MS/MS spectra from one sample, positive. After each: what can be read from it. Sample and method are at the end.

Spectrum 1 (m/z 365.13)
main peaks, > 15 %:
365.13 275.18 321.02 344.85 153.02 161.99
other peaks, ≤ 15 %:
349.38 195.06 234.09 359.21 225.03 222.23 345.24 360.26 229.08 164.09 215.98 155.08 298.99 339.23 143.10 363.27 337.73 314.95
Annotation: Ion formula probably C20H22NaO5+. This ion alone may not settle the call. RT 0.9 min.

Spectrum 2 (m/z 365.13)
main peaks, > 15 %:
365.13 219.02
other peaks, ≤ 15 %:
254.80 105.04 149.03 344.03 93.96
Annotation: Ion formula probably C20H22NaO5+. This ion alone may not settle the call. RT 1.8 min.

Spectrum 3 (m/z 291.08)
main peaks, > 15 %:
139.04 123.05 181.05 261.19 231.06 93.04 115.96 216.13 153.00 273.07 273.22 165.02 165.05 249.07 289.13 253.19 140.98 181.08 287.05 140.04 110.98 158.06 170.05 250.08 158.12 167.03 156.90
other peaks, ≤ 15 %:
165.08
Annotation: Ion formula probably C15H15O6+. A better scan would help confirm this. RT 2.7 min.

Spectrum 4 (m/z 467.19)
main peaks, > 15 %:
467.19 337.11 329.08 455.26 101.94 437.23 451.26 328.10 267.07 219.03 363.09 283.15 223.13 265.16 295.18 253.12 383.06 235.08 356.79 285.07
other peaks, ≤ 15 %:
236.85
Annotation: Ion formula probably C21H32NaO10+. This ion alone may not settle the call. RT 3.1 min.

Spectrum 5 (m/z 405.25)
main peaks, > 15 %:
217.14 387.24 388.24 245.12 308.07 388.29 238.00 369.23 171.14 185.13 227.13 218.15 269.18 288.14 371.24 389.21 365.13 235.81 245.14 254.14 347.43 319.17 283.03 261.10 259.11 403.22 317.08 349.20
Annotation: Ion formula probably C20H37O8+. A better scan would help confirm this. RT 4.6 min.

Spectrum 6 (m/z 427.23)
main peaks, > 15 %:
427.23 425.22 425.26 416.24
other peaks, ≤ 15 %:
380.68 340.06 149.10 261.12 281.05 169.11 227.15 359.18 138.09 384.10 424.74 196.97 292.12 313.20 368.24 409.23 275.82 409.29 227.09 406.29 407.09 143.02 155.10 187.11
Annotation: Ion formula probably C20H36NaO8+. This ion alone may not settle the call. RT 4.6 min.

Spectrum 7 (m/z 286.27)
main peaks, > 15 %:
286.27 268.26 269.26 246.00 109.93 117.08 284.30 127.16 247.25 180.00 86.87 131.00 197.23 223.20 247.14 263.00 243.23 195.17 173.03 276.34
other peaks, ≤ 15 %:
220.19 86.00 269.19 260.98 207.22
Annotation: Ion formula probably C17H36NO2+. A better scan would help confirm this. RT 5.5 min.

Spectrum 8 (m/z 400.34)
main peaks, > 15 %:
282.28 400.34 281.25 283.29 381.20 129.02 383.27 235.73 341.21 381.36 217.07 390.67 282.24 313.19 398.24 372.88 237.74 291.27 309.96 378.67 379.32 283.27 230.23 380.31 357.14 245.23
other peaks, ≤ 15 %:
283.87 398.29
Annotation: Ion formula probably C23H46NO4+. A better scan would help confirm this. RT 6.1 min.

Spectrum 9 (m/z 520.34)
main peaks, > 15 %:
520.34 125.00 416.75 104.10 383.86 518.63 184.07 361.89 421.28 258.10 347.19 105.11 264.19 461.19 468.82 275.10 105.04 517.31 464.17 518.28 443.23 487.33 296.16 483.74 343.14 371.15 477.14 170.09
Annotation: Ion formula probably C26H51NO7P+. A better scan would help confirm this. RT 6.1 min.

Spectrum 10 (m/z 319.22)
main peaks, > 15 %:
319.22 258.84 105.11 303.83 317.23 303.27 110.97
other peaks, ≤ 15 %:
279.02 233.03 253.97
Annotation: Ion formula probably C18H32NaO3+. This ion alone may not settle the call. RT 6.8 min.

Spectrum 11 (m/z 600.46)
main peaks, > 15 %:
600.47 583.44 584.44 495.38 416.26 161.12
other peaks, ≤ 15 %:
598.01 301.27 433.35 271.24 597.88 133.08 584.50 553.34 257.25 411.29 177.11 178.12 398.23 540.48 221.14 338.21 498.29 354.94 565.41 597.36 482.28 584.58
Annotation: Ion formula probably C37H62NO5+. RT 7.0 min.

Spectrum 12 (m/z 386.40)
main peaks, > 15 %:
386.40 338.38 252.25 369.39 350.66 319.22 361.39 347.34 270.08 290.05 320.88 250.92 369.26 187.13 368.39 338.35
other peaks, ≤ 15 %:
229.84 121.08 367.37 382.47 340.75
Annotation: Ion formula probably C24H52NO2+. A better scan would help confirm this. RT 7.6 min.

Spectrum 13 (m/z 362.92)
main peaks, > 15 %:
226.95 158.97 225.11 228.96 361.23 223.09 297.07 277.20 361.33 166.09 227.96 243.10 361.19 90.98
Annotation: Likely inorganic or metal-containing ion. A better scan would help confirm this. RT 9.3 min.

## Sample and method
Organism or sample type: Homo sapiens
Acquired on: maXis
Study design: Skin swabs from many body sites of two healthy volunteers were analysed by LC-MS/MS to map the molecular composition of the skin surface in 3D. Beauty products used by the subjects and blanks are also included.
Material: skin swab
Method: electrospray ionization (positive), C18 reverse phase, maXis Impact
Clinical group: healthy
Extract: ethanol-water (1:1)
Title: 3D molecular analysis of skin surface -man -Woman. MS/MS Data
